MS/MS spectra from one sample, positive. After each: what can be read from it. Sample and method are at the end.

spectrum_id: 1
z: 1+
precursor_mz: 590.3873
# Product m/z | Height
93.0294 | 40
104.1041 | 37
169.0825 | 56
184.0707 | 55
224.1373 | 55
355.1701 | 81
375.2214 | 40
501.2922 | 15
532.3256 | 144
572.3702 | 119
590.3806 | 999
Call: Precursor loses H2O to 572.3702. Ion formula C30H57NO8P+; adduct and structure open. This scan alone may not settle the call. RT 3.8 min.

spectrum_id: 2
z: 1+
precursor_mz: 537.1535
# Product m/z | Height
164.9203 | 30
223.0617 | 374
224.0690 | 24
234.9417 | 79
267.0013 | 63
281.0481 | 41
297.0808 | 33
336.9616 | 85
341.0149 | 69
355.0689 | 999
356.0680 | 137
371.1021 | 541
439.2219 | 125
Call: Reads as siloxane background ion. RT 4.0 min.

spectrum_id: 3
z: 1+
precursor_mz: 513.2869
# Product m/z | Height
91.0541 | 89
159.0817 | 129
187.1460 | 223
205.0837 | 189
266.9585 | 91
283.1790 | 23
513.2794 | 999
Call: Ion C28H42NaO7+, likely [M+Na]+ of C28H42O7; structure open. Another ion of the same compound would help confirm this. RT 4.6 min.

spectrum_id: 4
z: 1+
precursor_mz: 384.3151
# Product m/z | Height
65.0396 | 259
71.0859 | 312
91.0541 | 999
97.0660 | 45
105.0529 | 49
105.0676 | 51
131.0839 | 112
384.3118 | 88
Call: Tentative composition C22H42NO4+. This scan alone may not settle the call. RT 3.8 min.
Structure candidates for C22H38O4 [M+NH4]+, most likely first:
- C=C(C)C(=O)OCCCCCCCCCCCCCCOC(=O)C(=C)C 0.10
- CCC(C)(C)C(=O)OCC(=O)OC(C)(C1CCCCC1)C1CCCCC1 0.03
- none of these 0.87

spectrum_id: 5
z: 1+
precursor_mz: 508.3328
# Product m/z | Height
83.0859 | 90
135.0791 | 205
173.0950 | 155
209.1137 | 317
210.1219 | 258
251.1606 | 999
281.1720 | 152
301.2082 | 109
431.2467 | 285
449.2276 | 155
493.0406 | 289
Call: Ion formula C28H46NO7+; adduct and structure open. This scan alone may not settle the call. Much of the strong signal is not assigned to this ion. RT 4.7 min.

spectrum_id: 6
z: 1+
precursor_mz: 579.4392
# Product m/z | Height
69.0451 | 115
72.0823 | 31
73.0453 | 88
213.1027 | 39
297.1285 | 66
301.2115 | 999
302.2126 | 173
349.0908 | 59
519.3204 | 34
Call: Low-mass fragments fit 69.0451 C3H5N2+. Formula candidates: C33H59N2O6+ (71% of fragment height). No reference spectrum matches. RT 4.7 min.

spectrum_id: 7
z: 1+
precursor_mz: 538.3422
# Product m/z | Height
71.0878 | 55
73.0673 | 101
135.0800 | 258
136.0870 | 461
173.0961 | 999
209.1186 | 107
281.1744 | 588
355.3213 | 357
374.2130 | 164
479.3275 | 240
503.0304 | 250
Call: Main product ions: 355.3213 C22H43O3+, 281.1744 C16H25O4+, 173.0961 C12H13O+, 135.0800 C9H11O+. Tentative composition C29H48NO8+. RT 4.4 min.
Structure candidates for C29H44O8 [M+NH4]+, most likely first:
- Cyasterone, CC1OC(=O)C(C)C1CC(O)C(C)(O)C1CCC2(O)C3=CC(=O)C4CC(O)C(O)CC4(C)C3CCC12C 0.30
- CC(O)C1CC(C(C)(O)C2CCC3(O)C4=CC(=O)C5CC(O)C(O)CC5(C)C4CCC23C)OC(=O)C1C 0.04
- none of these 0.66

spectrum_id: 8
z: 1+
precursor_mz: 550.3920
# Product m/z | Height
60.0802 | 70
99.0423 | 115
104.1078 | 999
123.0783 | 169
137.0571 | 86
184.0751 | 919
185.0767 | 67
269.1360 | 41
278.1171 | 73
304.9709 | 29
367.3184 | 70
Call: Main product ions: 184.0751 C12H10NO+, 104.1078 C5H14NO+, 60.0802 C3H10N+. Tentatively the lipid LPC 20:1 (C28H56NO7P, [M+H]+). RT 4.3 min.

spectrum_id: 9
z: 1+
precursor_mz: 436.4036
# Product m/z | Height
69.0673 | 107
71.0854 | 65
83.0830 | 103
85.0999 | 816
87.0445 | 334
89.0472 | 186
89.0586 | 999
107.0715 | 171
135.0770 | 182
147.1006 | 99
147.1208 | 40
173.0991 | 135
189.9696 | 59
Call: Fragment formulas: 147.1006 C7H15O3+, 87.0445 C4H7O2+, 71.0854 C5H11+. Ion C24H54NO5+, likely [M+NH4]+ of C24H50O5; structure open. RT 4.6 min.
Structure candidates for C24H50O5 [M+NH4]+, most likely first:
- 2-[2-[2-(2-hexadecoxyethoxy)ethoxy]ethoxy]ethanol, CCCCCCCCCCCCCCCCOCCOCCOCCOCCO 0.46
- none of these 0.54

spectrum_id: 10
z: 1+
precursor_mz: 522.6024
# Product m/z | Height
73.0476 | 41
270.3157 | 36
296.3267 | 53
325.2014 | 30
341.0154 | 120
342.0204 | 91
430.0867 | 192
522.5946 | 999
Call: Tentative composition C36H76N+. RT 4.8 min.

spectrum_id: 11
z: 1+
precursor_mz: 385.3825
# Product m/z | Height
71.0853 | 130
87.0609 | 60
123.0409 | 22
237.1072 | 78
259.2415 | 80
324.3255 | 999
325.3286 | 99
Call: Fragment formulas: 324.3255 C21H42NO+, 71.0853 C5H11+. Tentatively N,N-dimethyl-3-(octadecanoylamino)propan-1-amine oxide, CCCCCCCCCCCCCCCCCC(=O)NCCC[N+](C)(C)[O-] or a related isomer (C23H48N2O2, [M+H]+). RT 4.2 min.
Structure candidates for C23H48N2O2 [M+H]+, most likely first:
- N,N-dimethyl-3-(octadecanoylamino)propan-1-amine oxide, CCCCCCCCCCCCCCCCCC(=O)NCCC[N+](C)(C)[O-] 0.57
- CC(C)CCCCCCCCCCCCCCC(=O)NCCC[N+](C)(C)[O-] 0.05
- none of these 0.38

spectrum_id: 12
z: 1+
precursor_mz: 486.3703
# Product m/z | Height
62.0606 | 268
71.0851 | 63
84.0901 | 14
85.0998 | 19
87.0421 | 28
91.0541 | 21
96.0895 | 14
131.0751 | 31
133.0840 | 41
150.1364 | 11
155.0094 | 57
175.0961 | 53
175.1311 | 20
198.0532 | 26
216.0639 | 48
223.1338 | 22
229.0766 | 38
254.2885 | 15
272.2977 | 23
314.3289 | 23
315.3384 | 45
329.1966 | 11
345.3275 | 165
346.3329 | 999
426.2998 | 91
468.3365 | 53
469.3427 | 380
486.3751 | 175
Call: Low-mass fragments fit 71.0851 C5H11+, 62.0606 C2H8NO+. Formula candidates: C29H48N3O3+ (87% of fragment height); C27H49N3NaO3+ (90% of fragment height). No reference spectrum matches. RT 3.7 min.

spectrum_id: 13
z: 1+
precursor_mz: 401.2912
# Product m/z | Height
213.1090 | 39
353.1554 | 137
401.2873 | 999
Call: Tentative composition C20H42NaO6+. Another ion of the same compound would help confirm this. RT 4.4 min.

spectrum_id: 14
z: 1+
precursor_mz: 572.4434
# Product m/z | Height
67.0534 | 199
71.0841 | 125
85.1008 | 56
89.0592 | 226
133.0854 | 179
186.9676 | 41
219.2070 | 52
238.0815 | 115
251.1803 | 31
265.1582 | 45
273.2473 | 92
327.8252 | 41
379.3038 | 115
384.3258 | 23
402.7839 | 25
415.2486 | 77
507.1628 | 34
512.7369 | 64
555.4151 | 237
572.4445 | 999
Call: Low-mass fragments fit 89.0592 C4H9O2+, 85.1008 C6H13+, 67.0534 C5H7+. Formula: undetermined. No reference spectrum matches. RT 4.4 min.

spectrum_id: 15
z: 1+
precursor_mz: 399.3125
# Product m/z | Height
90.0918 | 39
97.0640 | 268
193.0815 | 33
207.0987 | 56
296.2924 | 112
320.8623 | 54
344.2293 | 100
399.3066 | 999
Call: Tentative composition C21H44NaO5+. Another ion of the same compound would help confirm this. RT 3.8 min.

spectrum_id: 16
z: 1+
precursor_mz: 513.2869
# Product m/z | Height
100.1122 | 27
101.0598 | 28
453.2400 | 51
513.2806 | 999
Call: Fragments: 101.0598 C5H9O2+, 100.1122 C6H14N+. Tentative composition C29H38N4NaO3+. RT 4.4 min.

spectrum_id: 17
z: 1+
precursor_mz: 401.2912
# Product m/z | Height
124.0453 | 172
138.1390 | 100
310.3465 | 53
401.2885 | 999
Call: Tentative composition C20H42NaO6+. Another ion of the same compound would help confirm this. RT 4.4 min.

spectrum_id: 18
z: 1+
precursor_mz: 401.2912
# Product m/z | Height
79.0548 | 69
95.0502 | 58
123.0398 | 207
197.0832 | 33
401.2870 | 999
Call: Tentative composition C20H42NaO6+. Another ion of the same compound would help confirm this. RT 3.9 min.

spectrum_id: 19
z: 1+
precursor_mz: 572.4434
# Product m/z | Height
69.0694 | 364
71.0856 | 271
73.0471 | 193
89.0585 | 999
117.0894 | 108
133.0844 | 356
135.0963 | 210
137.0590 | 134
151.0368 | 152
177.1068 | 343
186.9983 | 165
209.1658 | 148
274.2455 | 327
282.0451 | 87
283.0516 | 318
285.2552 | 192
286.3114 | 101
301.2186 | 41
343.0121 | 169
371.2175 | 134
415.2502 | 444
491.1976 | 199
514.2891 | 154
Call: Tentative composition C28H62NO10+. This scan alone may not settle the call. RT 4.8 min.

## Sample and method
MS platform: 6560 Q-TOF LC/MS
Study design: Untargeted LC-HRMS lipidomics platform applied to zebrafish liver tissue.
Run type: pooled QC
Dataset: Lipidomics of zebrafish liver tissues
